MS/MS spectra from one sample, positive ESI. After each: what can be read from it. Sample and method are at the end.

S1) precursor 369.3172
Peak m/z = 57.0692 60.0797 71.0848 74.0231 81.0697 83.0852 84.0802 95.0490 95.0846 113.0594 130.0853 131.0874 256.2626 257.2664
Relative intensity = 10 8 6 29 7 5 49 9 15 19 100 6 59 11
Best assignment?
Ion C22H42NO3+, likely [M+H]+ of C22H41NO3; structure open. Likely class: Carboxylic acids and derivatives. The selected precursor is its M+1 isotope peak. Eluted at 668 s.

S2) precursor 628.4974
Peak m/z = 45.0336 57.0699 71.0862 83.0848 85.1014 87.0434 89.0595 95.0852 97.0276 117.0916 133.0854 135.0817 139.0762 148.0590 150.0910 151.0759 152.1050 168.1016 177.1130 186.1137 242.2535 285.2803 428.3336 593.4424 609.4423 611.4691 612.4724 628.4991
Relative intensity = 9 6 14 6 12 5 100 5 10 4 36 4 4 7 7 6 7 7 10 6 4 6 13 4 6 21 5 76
annotation = [C2H5O+] [C4H9+] [C5H11+] [C6H11+] [C6H13+] [C4H7O2+] [C4H9O2+] [C7H11+] [C5H5O2+] - [C6H13O3+] - [C8H11O2+] - [C9H12NO+] [C9H11O2+] - [C9H14NO2+] [C8H17O4+] [C9H16NO3+] - [C18H37O2+] - - - [C32H67O10+ (NH3 lost)] - [C32H70NO10+ precursor]
What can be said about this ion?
Tentatively CCCCCCCCCCCCCCOCCOCCOCCOCCOCCOCCOCCOCCOCCO or a related isomer (C32H66O10, [M+NH4]+). Likely class: Organooxygen compounds. Eluted at 670 s.
Structure candidates for C32H66O10 [M+NH4]+, most likely first: 64% CCCCCCCCCCCCCCOCCOCCOCCOCCOCCOCCOCCOCCOCCO | 36% not listed

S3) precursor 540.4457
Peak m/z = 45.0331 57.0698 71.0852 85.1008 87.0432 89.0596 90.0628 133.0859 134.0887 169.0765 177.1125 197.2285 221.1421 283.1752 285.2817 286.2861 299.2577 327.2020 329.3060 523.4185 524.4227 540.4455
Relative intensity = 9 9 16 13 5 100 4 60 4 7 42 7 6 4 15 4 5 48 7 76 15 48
annotation = [C2H5O+] [C4H9+] [C5H11+] [C6H13+] [C4H7O2+] - - - - - - - - - - - - [C14H31O8+] - [C28H59O8+ (NH3 lost)] - [C28H62NO8+ precursor]
What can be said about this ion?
Tentatively CCCCCCCCCCCCCCOCCOCCOCCOCCOCCOCCOCCO or a related isomer (C28H58O8, [M+NH4]+). Likely class: Organooxygen compounds. Eluted at 672 s.
Structure candidates for C28H58O8 [M+NH4]+, most likely first: 50% CCCCCCCCCCCCCCOCCOCCOCCOCCOCCOCCOCCO | 50% not listed

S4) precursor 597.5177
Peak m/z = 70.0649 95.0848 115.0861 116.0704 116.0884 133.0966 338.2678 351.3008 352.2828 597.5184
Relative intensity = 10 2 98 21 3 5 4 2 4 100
annotation = [C4H8N+] - [C5H11N2O+] [C5H10NO2+] - [C5H13N2O2+] - - [C21H38NO3+] [C35H69N2O5+ precursor]
Annotation?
Ion C35H69N2O5+, likely [M+H]+ of C35H68N2O5; structure open. Likely class: Carboxylic acids and derivatives. Eluted at 674 s.
Structure candidates for C35H68N2O5 [M+H]+, most likely first: 10% CCCCCCCCCCCCC(CC(=O)NC(CCCN)C(=O)O)OC(=O)CCCCCCCCCCCC(C)C (in silico) | 5% CC(C)CCCCCCCCCCCC(=O)OC(CCCCCCCCCC(C)C)CC(=O)NC(CCCN)C(=O)O (in silico) | 3% CCCCCCCCCCCCCCC(=O)OC(CCCCCCC)CCCCCCC(=O)NC(CCCN)C(=O)O | 3% 5-amino-2-(9-undecanoyloxynonadecanoylamino)pentanoic acid, CCCCCCCCCCC(=O)OC(CCCCCCCCCC)CCCCCCCC(=O)NC(CCCN)C(=O)O | 79% not listed

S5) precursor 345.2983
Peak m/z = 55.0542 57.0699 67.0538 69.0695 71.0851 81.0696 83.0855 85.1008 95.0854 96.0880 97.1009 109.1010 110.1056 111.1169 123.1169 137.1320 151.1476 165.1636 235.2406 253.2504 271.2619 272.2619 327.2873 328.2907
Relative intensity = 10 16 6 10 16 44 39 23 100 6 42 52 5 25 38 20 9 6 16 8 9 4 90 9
annotation = [C4H7+] [C4H9+] [C5H7+] [C5H9+] [C5H11+] [C6H9+] [C6H11+] [C6H13+] [C7H11+] - [C7H13+] [C8H13+] - [C8H15+] [C9H15+] [C10H17+] [C11H19+] [C12H21+] [C17H31+] [C17H33O+ (C3H8O3 lost)] [C17H35O2+ (C3H6O2 lost)] - [C20H39O3+ (H2O lost)] -
Identity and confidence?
Ion C20H41O4+, likely [M+H]+ of C20H40O4; structure open. Likely class: Glycerolipids. Eluted at 679 s.

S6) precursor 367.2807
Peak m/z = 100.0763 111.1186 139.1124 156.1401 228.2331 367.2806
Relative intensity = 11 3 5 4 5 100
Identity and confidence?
Ion formula C20H40NaO4+; adduct and structure open. Another ion of the same compound would help confirm this. Eluted at 680 s.

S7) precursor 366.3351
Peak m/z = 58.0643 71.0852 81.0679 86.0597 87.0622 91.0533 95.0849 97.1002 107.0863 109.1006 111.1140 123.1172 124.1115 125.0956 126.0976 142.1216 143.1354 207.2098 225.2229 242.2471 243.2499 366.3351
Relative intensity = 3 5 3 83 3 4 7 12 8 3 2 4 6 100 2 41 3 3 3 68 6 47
annotation = - [C5H11+] - [C4H8NO+] - [C7H7+] [C7H11+] [C7H13+] [C8H11+] - - [C9H15+] [C8H14N+] [C8H13O+] - [C8H16NO+] - - - [C15H32NO+] - [C23H44NO2+ precursor]
Best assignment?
Best ion formula, uncertain: C23H44NO2+. Eluted at 685 s.

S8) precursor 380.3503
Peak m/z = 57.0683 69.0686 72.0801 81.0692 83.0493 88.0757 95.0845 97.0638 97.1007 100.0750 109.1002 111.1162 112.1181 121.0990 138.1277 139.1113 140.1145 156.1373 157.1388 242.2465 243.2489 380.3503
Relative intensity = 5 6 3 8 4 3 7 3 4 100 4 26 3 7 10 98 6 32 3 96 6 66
annotation = [C4H9+] [C5H9+] - [C6H9+] - - [C7H11+] - [C7H13+] [C5H10NO+] - [C8H15+] - - [C9H16N+] [C9H15O+] - [C9H18NO+] - [C15H32NO+] - [C24H46NO2+ precursor]
Identity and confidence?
Best ion formula, uncertain: C24H46NO2+. Eluted at 700 s.

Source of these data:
Organism: Streptomyces coelicolor
Instrument: ESI-qQTOF Impact II
Preparation in this study: Ethyl acetate extraction of 100 ml cultures, resuspended in DMSO; UPLC BEH C18 with water/acetonitrile gradient, Bruker Impact II qTOF, positive mode, data-dependent MS/MS.
Strain: M1146-epn/tmc
Genotype: heterologous expression of epn/tmc cluster
Method: positive mode LC-MS/MS
Extract: ethyl acetate crude extract
Medium: A1 medium
Study: Streptomyces sp. BRA-346 HeterologousExpression
Keywords: Marine Bacteria, Heterologous Expression, Epoxyketone peptides, Proteasome inhibitors, Metabolomics, NP3_MS_Workflow
Accession: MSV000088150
